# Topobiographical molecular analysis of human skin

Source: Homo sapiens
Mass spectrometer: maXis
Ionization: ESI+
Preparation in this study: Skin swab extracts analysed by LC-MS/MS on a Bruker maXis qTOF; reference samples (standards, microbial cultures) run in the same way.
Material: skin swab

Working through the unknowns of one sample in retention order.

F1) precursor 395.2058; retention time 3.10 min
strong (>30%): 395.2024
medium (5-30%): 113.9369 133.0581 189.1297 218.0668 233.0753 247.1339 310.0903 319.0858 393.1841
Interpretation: Best ion formula, uncertain: C19H32NaO7+. Another ion of the same compound would help confirm this.

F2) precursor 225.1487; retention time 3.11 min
strong (>30%): 207.1369 [C13H19O2+]
medium (5-30%): 99.0450 [C5H7O2+] 137.0962 [C9H13O+] 147.1148 [C11H15+] 149.0941 [C10H13O+] 189.1260 [C13H17O+] 190.1262 208.1388 209.1557 225.1478 [C13H21O3+ (precursor)]
Interpretation: Best ion formula, uncertain: C13H21O3+. (p = 0.88)

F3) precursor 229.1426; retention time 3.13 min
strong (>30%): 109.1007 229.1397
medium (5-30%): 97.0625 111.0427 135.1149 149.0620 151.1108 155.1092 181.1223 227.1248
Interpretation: Best ion formula, uncertain: C12H21O4+.
